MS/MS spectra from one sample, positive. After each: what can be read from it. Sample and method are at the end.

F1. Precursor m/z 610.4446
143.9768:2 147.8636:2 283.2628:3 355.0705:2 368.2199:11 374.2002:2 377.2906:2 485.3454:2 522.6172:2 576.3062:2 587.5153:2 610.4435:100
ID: Ranked ion formulas (unconfirmed): C31H65NO8P+, score 0.28. Retention time: 780 s.

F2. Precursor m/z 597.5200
81.0703:2 83.0855:2 95.0857:2 97.1018:2 107.0860:2 109.1016:4[C8H13+] 115.0868:100[C5H11N2O+] 116.0707:10[C5H10NO2+] 119.0862:2 121.1012:2 133.0981:1 135.1166:1 137.0961:2 146.1047:1 151.1117:1 157.1009:4 158.1048:2 159.0766:2 165.0910:1 166.0952:2 171.1170:1 172.1210:2 205.1603:1 222.1373:1 222.1577:2 236.1526:1 319.2751:12[C20H35N2O+] 337.2849:31[C20H37N2O2+] 338.2705:7[C20H36NO3+] 355.2964:18[C20H39N2O3+] 357.3116:2 373.3083:2 492.8260:1 505.3587:2 579.5080:5 597.5205:24[C35H69N2O5+ precursor]
ID: C35H69N2O5+; most likely C35H68N2O5 as [M+H]+. No structure assigned. Likely class: Carboxylic acids and derivatives. (p = 0.97). Retention time: 743 s.
Chance of each structure for C35H68N2O5 [M+H]+: CCCCCCCCCCCCC(CC(=O)NC(CCCN)C(=O)O)OC(=O)CCCCCCCCCCCC(C)C (in silico), p=0.07; CC(C)CCCCCCCCCCCC(=O)OC(CCCCCCCCCC(C)C)CC(=O)NC(CCCN)C(=O)O (in silico), p=0.05; something else, p=0.88

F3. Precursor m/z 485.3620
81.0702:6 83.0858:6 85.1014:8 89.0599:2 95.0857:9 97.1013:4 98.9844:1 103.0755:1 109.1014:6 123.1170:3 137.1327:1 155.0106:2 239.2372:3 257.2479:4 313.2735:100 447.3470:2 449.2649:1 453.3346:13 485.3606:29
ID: Ranked ion formulas (unconfirmed): C31H49O4+, score 0.64. If C31H49O4+: peaks explained: 313.2735 C19H37O3+, 257.2479 C16H33O2+, 109.1014 C8H13+, 95.0857 C7H11+, 85.1014 C6H13+, 83.0858 C6H11+, 81.0702 C6H9+. Retention time: 632 s.

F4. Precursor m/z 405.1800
75.0447:4 79.0545:14[C6H7+] 81.0702:13[C6H9+] 83.0858:4 91.0544:24[C7H7+] 93.0700:15[C7H9+] 95.0492:3 95.0857:15[C7H11+] 97.0646:4 105.0698:9[C8H9+] 107.0855:10[C8H11+] 109.0653:4 109.1014:10[C8H13+] 111.0803:3 112.9999:14 119.0857:12[C9H11+] 121.1017:13[C9H13+] 123.0807:16[C8H11O+] 123.1165:5[C9H15+] 131.0860:5[C10H11+] 133.1012:12[C10H13+] 135.1171:3 145.1015:3 147.1167:3 149.0956:3 151.0759:5[C9H11O2+] 159.1166:4[C12H15+] 167.0852:19[C13H11+] 169.0260:24 173.1334:3 175.1114:3 184.0748:4 191.1072:4[C12H15O2+] 273.1864:5 364.0821:3 369.2043:100[C21H30NaO4+ (loss of HCl)]
ID: Best ion formula, uncertain: C21H31ClNaO4+. (p = 0.63). Retention time: 651 s.

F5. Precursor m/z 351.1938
93.0700:16[C7H9+] 105.0700:20[C8H9+] 107.0857:26[C8H11+] 109.0650:23[C7H9O+] 109.1014:53[C8H13+] 119.0857:28[C9H11+] 121.1013:30[C9H13+] 131.0858:20[C10H11+] 133.1014:35[C10H13+] 143.0858:29[C11H11+] 145.1014:20[C11H13+] 155.0858:17[C12H11+] 156.0937:30[C12H12+•] 157.1015:63[C12H13+] 165.0469:18 169.1014:27[C13H13+] 171.1171:100[C13H15+] 173.1328:26[C13H17+] 181.1015:20[C14H13+] 182.1094:25[C14H14+•] 185.1328:38[C14H17+] 191.0625:21 195.1172:39[C15H15+] 196.1248:18[C15H16+•] 197.1328:88[C15H17+] 199.1120:67[C14H15O+] 207.0940:24 211.1485:33[C16H19+] 212.1562:27[C16H20+•] 213.1288:20 213.1640:63[C16H21+] 233.1097:16 237.1643:25[C18H21+] 255.1745:88[C18H23O+ (loss of C3H5NaO2)] 291.1509:22 351.1946:43[C21H28NaO3+ precursor]
ID: Best ion formula, uncertain: C21H28NaO3+. This ion alone may not settle the call. (p = 0.81). Retention time: 633 s.

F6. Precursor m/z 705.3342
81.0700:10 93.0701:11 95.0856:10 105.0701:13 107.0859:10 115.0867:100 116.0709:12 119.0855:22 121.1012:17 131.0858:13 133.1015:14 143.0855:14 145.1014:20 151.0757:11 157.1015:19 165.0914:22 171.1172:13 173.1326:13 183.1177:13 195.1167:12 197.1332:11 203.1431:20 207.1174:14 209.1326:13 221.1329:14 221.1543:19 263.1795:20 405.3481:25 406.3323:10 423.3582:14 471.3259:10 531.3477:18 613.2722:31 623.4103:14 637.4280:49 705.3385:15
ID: Low-mass fragments fit 173.1326 C13H17+, 171.1172 C13H15+, 165.0914 C10H13O2+, 157.1015 C12H13+, 151.0757 C9H11O2+, 145.1014 C11H13+, 143.0855 C11H11+, 133.1015 C10H13+, 131.0858 C10H11+, 121.1012 C9H13+, 119.0855 C9H11+, 116.0709 C5H10NO2+, 115.0867 C5H11N2O+, 107.0859 C8H11+, 105.0701 C8H9+, 95.0856 C7H11+, 93.0701 C7H9+, 81.0700 C6H9+. Retention time: 716 s.

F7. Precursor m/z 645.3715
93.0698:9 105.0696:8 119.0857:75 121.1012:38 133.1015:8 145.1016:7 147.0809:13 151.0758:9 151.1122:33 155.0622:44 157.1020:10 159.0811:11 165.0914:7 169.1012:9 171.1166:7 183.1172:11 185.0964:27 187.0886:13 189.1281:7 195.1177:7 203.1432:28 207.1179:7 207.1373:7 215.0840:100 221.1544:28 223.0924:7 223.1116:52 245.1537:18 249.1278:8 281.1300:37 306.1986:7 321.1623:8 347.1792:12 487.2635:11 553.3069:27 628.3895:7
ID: Low-mass fragments fit 171.1166 C13H15+, 169.1012 C13H13+, 165.0914 C10H13O2+, 151.1122 C10H15O+, 151.0758 C9H11O2+, 145.1016 C11H13+, 133.1015 C10H13+, 121.1012 C9H13+, 119.0857 C9H11+, 105.0696 C8H9+, 93.0698 C7H9+. Retention time: 705 s.

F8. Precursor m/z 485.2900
81.0701:6[C6H9+] 83.0858:5[C6H11+] 85.1014:7[C6H13+] 89.0599:1 95.0857:10[C7H11+] 97.1014:3 98.9843:1 109.1013:6[C8H13+] 123.1170:3 137.1323:1 155.0103:2 239.2374:3 257.2478:4 313.2735:100[C19H37O3+] 447.3481:2 453.3347:31
ID: Tentatively the lipid LPG 16:0 (C22H45O9P, [M+H]+). (p = 0.68). Retention time: 635 s.

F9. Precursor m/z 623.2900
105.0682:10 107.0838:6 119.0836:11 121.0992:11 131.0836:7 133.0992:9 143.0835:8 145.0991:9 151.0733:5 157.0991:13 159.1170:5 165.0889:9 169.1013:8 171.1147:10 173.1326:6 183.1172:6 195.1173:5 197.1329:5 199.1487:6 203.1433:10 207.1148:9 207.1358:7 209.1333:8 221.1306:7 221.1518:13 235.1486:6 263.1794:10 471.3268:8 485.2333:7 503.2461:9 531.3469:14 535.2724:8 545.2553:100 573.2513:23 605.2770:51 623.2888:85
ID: Low-mass fragments fit 173.1326 C13H17+, 169.1013 C13H13+, 159.1170 C12H15+. Retention time: 691 s.

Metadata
Sample origin: Pseudo-nitzschia hasleana
MS platform: Q-Exactive
Material: culture dissolved organic matter
Extract: unfiltered
Title: Pseudonitzschia Metabolomes
Tags: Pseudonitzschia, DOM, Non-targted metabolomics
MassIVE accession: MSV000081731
